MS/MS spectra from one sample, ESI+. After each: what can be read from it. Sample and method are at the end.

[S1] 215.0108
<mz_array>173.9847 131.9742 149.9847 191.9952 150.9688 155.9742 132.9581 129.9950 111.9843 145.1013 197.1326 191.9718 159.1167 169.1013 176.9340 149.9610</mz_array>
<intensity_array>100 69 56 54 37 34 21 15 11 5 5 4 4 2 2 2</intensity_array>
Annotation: Likely inorganic or metal-containing ion. (p = 0.80). tR 44.2 min.

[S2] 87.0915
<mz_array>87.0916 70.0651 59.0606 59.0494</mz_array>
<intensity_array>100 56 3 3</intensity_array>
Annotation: C4H11N2+; most likely C4H10N2 as [M+H]+. No structure assigned. (p = 0.87). tR 34.2 min.
Annotated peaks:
  59.0606 C2H7N2+ (C2H4 lost)
  70.0651 C4H8N+ (NH3 lost)
  87.0916 C4H11N2+ (precursor)

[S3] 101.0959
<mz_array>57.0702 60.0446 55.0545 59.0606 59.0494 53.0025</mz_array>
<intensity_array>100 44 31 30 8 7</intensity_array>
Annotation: C6H13O+; most likely C6H12O as [M+H]+. No structure assigned. Class: Organooxygen compounds. (p = 0.90). tR 43.2 min.
Structure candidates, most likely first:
  n-Butyl vinyl ether, C=COCCCC as [M+H]+: 0.16
  2-Butoxyethanol, CCCCOCCO as [M+H-H2O]+: 0.04
  1-ethenoxy-2-methylpropane, C=COCC(C)C as [M+H]+: 0.04
  3-methylpentanal, CCC(C)CC=O as [M+H]+: 0.03
  3,3-Dimethylbutyraldehyde, CC(C)(C)CC=O as [M+H]+: 0.03
  other: 0.70
Annotated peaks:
  55.0545 C4H7+ (C2H6O lost)
  57.0702 C4H9+ (C2H4O lost)
  59.0494 C3H7O+ (C3H6 lost)

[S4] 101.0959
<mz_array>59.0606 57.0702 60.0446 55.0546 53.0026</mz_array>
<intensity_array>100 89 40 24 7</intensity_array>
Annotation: C6H13O+; most likely C6H12O as [M+H]+. No structure assigned. Some main peaks are unassigned, so the spectrum may be mixed. The spectrum may be mixed. tR 44.9 min.

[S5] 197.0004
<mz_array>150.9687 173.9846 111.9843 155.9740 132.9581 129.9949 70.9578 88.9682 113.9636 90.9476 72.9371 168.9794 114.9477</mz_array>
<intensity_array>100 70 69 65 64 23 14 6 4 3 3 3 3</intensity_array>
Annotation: Likely inorganic or metal-containing ion. (p = 0.80). tR 44.2 min.

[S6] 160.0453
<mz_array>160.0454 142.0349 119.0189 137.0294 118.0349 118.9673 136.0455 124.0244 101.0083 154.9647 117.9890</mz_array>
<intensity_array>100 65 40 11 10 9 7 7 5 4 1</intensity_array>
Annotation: Likely magnesium adduct ion: MgC4H10NO4+. (p = 0.84). tR 35.3 min.

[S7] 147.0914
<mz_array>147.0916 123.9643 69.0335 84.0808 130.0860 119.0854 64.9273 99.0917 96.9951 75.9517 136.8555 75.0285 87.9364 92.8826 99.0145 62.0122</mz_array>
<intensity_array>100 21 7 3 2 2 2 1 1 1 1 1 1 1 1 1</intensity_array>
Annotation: By mass alone: 119.0854 C9H11+. tR 42.4 min.

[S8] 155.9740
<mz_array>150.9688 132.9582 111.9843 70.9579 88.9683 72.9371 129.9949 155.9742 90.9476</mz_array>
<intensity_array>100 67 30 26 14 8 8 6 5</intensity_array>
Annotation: Likely inorganic or metal-containing ion. (p = 0.80). tR 44.2 min.

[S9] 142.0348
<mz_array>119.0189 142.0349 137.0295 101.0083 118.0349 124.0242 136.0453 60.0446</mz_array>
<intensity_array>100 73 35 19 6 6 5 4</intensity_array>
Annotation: Likely magnesium adduct ion: MgC4H8NO3+. (p = 0.95). tR 40.3 min.

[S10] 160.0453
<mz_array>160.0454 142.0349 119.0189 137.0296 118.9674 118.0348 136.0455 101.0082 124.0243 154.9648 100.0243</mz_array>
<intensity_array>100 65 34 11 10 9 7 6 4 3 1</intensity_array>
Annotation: Likely magnesium adduct ion: MgC4H10NO4+. (p = 0.84). tR 36.2 min.

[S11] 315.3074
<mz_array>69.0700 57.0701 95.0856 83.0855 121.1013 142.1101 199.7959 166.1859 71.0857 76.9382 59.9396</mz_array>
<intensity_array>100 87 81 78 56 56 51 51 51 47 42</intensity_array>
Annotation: A weak lead: FA 18:1 methyl ester, C19H36O2, [M+NH4]+. What was isolated is the M+1 isotope of that ion. (p = 0.60). tR 35.7 min.

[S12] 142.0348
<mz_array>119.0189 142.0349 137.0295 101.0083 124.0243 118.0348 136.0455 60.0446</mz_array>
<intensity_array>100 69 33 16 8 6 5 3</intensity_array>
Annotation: Likely magnesium adduct ion: MgC4H8NO3+. (p = 0.95). tR 39.1 min.

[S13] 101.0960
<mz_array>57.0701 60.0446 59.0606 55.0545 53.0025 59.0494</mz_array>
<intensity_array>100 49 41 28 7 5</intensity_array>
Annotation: C6H13O+; most likely C6H12O as [M+H]+. No structure assigned. Class: Organooxygen compounds. (p = 0.89). tR 43.7 min.
Structure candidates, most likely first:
  n-Butyl vinyl ether, C=COCCCC as [M+H]+: 0.16
  2-Butoxyethanol, CCCCOCCO as [M+H-H2O]+: 0.04
  1-ethenoxy-2-methylpropane, C=COCC(C)C as [M+H]+: 0.04
  3-methylpentanal, CCC(C)CC=O as [M+H]+: 0.03
  3,3-Dimethylbutyraldehyde, CC(C)(C)CC=O as [M+H]+: 0.03
  other: 0.70
Annotated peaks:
  55.0545 C4H7+ (C2H6O lost)
  57.0701 C4H9+ (C2H4O lost)
  59.0494 C3H7O+ (C3H6 lost)

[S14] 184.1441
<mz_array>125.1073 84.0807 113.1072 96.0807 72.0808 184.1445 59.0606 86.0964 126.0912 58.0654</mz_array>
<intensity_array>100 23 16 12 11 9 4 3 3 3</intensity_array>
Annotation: Ion formula probably C9H18N3O+. (p = 0.82). tR 42.5 min.
Annotated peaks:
  59.0606 C2H7N2+
  72.0808 C4H10N+
  84.0807 C5H10N+
  96.0807 C6H10N+ (C3H8N2O lost)
  113.1072 C6H13N2+ (C3H5NO lost)
  125.1073 C7H13N2+ (C2H5NO lost)
  184.1445 C9H18N3O+ (precursor)

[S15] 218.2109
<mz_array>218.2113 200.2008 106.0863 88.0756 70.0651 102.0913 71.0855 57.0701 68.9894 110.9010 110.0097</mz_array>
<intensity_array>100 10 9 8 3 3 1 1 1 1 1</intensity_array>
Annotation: [M+H]+ of C12H27NO2; best candidate, uncertain: 2-[2-hydroxyethyl(octyl)amino]ethanol, CCCCCCCCN(CCO)CCO. Class: Organonitrogen compounds. (p = 0.59). tR 43.6 min.
Structure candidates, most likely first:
  2-[2-hydroxyethyl(octyl)amino]ethanol, CCCCCCCCN(CCO)CCO as [M+H]+: 0.59
  Dodecanoic acid, CCCCCCCCCCCC(=O)O as [M+NH4]+: 0.07
  other: 0.34
Annotated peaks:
  57.0701 C4H9+
  70.0651 C4H8N+
  71.0855 C5H11+
  88.0756 C4H10NO+
  102.0913 C5H12NO+
  106.0863 C4H12NO2+
  200.2008 C12H26NO+ (H2O lost)
  218.2113 C12H28NO2+ (precursor)

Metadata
Organism: Mus musculus
MS platform: Thermo Exactive Plus Orbitrap
Time: 9 h
Method: HILIC, positive mode
Material: bone marrow-derived macrophages
Genotype: wild type
Treatment: cystine starvation plus LPS
Sample: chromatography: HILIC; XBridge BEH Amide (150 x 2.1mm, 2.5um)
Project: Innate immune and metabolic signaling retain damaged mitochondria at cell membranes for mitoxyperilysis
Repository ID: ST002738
